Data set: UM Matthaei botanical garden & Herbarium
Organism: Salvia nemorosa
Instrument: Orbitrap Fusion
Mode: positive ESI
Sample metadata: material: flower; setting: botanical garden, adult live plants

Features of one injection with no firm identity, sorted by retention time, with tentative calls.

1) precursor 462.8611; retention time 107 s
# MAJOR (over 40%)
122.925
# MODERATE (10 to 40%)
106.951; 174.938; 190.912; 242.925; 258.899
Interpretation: Likely inorganic or metal-containing ion.

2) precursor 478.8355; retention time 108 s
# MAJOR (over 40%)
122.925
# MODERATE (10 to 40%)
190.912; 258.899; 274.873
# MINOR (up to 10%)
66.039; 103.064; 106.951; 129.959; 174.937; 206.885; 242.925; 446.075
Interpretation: Likely inorganic or metal-containing ion.

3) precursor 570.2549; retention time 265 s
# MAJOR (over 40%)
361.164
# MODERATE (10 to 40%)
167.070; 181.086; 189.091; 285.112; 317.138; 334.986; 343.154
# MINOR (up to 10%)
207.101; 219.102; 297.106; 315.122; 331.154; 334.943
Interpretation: [M+NH4]+ of C27H36O12; a weak lead is COc1cc(C2Oc3c(OC)cc(CCCO)cc3C2COC2OC(CO)C(O)C(O)C2O)cc(OC)c1O or something close to it. Likely class: 2-arylbenzofuran flavonoids.
Peak assignments: 167.070 C9H11O3+; 181.086 C10H13O3+; 189.091 C12H13O2+; 207.101 C12H15O3+; 219.102 C13H15O3+; 285.112 C17H17O4+; 315.122 C18H19O5+; 317.138 C18H21O5+; 331.154 C19H23O5+; 343.154 C20H23O5+; 361.164 C20H25O6+

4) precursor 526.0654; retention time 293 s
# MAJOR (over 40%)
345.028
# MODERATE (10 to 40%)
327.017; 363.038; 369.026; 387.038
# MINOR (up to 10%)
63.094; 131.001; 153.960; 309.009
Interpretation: Ranked ion formulas (unconfirmed): C21H20NO13S+ (88% of fragment height). Assuming C21H20NO13S+: fragment formulas: 387.038 C15H15O10S+, 369.026 C15H13O9S+, 363.038 C13H15O10S+, 345.028 C13H13O9S+, 327.017 C13H11O8S+, 309.009 C9H9O12+.

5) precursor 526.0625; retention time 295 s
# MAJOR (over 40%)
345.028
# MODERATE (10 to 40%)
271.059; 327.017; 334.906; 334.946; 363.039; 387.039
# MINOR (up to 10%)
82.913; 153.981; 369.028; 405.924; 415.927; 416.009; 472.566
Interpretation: Ranked ion formulas (unconfirmed): C19H21NNaO13S+ (71% of fragment height).

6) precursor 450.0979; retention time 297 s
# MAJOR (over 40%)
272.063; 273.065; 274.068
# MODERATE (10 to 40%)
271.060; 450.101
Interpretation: Ranked ion formulas (unconfirmed): C19H20N3O8S+ (94% of fragment height); C22H21NNaO6S+ (94% of fragment height).

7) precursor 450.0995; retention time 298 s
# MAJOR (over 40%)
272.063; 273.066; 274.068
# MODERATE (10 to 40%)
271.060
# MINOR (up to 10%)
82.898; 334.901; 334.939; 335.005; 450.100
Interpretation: Ranked ion formulas (unconfirmed): C16H24N3O8S2+ (79% of fragment height). Precursor loses C6H8O6 to 274.068.

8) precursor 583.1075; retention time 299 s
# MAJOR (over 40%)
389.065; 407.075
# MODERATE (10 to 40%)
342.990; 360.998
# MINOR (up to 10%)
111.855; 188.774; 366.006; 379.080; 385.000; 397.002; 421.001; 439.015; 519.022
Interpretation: Ranked ion formulas (unconfirmed): C26H24NaO14+ (84% of fragment height). Precursor loses C6H8O6 to 407.075.

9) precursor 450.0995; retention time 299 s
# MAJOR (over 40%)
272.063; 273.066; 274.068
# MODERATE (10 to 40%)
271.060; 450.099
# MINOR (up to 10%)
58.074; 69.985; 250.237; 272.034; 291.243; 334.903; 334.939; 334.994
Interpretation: Ranked ion formulas (unconfirmed): C16H24N3O8S2+ (71% of fragment height). Precursor loses C6H8O6 to 274.068.

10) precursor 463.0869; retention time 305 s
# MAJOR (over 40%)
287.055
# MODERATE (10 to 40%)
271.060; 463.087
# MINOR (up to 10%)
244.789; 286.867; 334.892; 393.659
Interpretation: [M+H]+ of C21H18O12; a weak lead is Scutellarein-7-glucuronide, O=C(O)C1OC(Oc2cc3oc(-c4ccc(O)cc4)cc(=O)c3c(O)c2O)C(O)C(O)C1O or something close to it. Likely class: Flavonoids.
Ranked candidates: Scutellarein-7-glucuronide, O=C(O)C1OC(Oc2cc3oc(-c4ccc(O)cc4)cc(=O)c3c(O)c2O)C(O)C(O)C1O as [M+H]+ (52%); O=C(O)C1OC(Oc2cc3c(O)cc(O)cc3[o+]c2-c2ccc(O)c(O)c2)C(O)C(O)C1O as [M]+ (5%); O=C(O)C1OC(Oc2cc(O)c3c(=O)cc(-c4cccc(O)c4O)oc3c2)C(O)C(O)C1O as [M+H]+ (5%); O=C(O)C1OC(Oc2c(-c3ccc(O)c(O)c3)oc3cccc(O)c3c2=O)C(O)C(O)C1O as [M+H]+ (4%); something else (34%)
Peak assignments: 271.060 C15H11O5+; 287.055 C15H11O6+; 463.087 C21H19O12+ precursor

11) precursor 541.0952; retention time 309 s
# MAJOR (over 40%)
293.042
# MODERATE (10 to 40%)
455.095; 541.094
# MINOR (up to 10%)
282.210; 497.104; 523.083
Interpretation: Likely O=C(O)CC(=O)OCC1OC(Oc2cc(O)c3c(=O)cc(-c4ccc(O)cc4)oc3c2)C(O)C(O)C1O or a close isomer (C24H22O13, [M+Na]+).
Ranked candidates for C24H22O13 [M+Na]+: O=C(O)CC(=O)OCC1OC(Oc2cc(O)c3c(=O)cc(-c4ccc(O)cc4)oc3c2)C(O)C(O)C1O (16%); Malonylgenistin, O=C(O)CC(=O)OCC1OC(Oc2cc(O)c3c(=O)c(-c4ccc(O)cc4)coc3c2)C(O)C(O)C1O (6%); something else (78%)
Peak assignments: 293.042 C15H10NaO5+; 455.095 C21H20NaO10+ (loss of C3H2O3); 497.104 C23H22NaO11+ (loss of CO2); 523.083 C24H20NaO12+ (loss of H2O); 541.094 C24H22NaO13+ precursor

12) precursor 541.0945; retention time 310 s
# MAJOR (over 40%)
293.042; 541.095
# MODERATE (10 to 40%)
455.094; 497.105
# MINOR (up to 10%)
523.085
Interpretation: Likely O=C(O)CC(=O)OCC1OC(Oc2cc(O)c3c(=O)cc(-c4ccc(O)cc4)oc3c2)C(O)C(O)C1O or a close isomer (C24H22O13, [M+Na]+).
Ranked candidates for C24H22O13 [M+Na]+: O=C(O)CC(=O)OCC1OC(Oc2cc(O)c3c(=O)cc(-c4ccc(O)cc4)oc3c2)C(O)C(O)C1O (16%); Malonylgenistin, O=C(O)CC(=O)OCC1OC(Oc2cc(O)c3c(=O)c(-c4ccc(O)cc4)coc3c2)C(O)C(O)C1O (6%); something else (78%)
Peak assignments: 293.042 C15H10NaO5+; 455.094 C21H20NaO10+ (loss of C3H2O3); 497.105 C23H22NaO11+ (loss of CO2); 523.085 C24H20NaO12+ (loss of H2O); 541.095 C24H22NaO13+ precursor

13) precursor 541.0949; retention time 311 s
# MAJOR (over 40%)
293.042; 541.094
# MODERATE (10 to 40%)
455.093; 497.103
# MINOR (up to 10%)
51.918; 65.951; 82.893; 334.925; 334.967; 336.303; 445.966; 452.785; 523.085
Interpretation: Likely O=C(O)CC(=O)OCC1OC(Oc2cc(O)c3c(=O)cc(-c4ccc(O)cc4)oc3c2)C(O)C(O)C1O or a close isomer (C24H22O13, [M+Na]+).
Ranked candidates for C24H22O13 [M+Na]+: O=C(O)CC(=O)OCC1OC(Oc2cc(O)c3c(=O)cc(-c4ccc(O)cc4)oc3c2)C(O)C(O)C1O (16%); Malonylgenistin, O=C(O)CC(=O)OCC1OC(Oc2cc(O)c3c(=O)c(-c4ccc(O)cc4)coc3c2)C(O)C(O)C1O (6%); something else (78%)
Peak assignments: 293.042 C15H10NaO5+; 455.093 C21H20NaO10+ (loss of C3H2O3); 497.103 C23H22NaO11+ (loss of CO2); 523.085 C24H20NaO12+ (loss of H2O); 541.094 C24H22NaO13+ precursor

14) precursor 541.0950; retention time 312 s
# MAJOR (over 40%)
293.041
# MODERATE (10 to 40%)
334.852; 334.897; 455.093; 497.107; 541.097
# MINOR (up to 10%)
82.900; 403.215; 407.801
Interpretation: Likely O=C(O)CC(=O)OCC1OC(Oc2cc(O)c3c(=O)cc(-c4ccc(O)cc4)oc3c2)C(O)C(O)C1O or a close isomer (C24H22O13, [M+Na]+).
Ranked candidates for C24H22O13 [M+Na]+: O=C(O)CC(=O)OCC1OC(Oc2cc(O)c3c(=O)cc(-c4ccc(O)cc4)oc3c2)C(O)C(O)C1O (16%); Malonylgenistin, O=C(O)CC(=O)OCC1OC(Oc2cc(O)c3c(=O)c(-c4ccc(O)cc4)coc3c2)C(O)C(O)C1O (6%); something else (78%)
Peak assignments: 293.041 C15H10NaO5+; 455.093 C21H20NaO10+ (loss of C3H2O3); 497.107 C23H22NaO11+ (loss of CO2); 541.097 C24H22NaO13+ precursor

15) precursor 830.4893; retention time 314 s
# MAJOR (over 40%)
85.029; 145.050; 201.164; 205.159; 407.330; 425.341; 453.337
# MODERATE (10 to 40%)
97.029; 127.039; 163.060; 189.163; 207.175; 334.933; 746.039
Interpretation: [M+NH4]+ of C42H68O15; a weak lead is CC1(C)CCC2(C(=O)OC3OC(CO)C(O)C(O)C3OC3OC(CO)C(O)C(O)C3O)CCC3(C)C(=CCC4C5(C)CC(O)C(O)C(C)(C)C5CCC43C)C2C1O or something close to it.
Ranked candidates for C42H68O15 [M+NH4]+: CC1(C)CCC2(C(=O)OC3OC(CO)C(O)C(O)C3OC3OC(CO)C(O)C(O)C3O)CCC3(C)C(=CCC4C5(C)CC(O)C(O)C(C)(C)C5CCC43C)C2C1O (33%); CC1(C)CCC2(C(=O)OC3OC(COC4OC(CO)C(O)C(O)C4O)C(O)C(O)C3O)CCC3(C)C(=CCC4C5(C)CC(O)C(O)C(C)(C)C5CCC43C)C2C1O (3%); something else (64%)
Peak assignments: 85.029 C4H5O2+; 97.029 C5H5O2+; 127.039 C6H7O3+; 145.050 C6H9O4+; 163.060 C6H11O5+; 189.163 C14H21+; 201.164 C15H21+; 205.159 C14H21O+; 207.175 C14H23O+; 407.330 C29H43O+; 425.341 C29H45O2+; 453.337 C30H45O3+
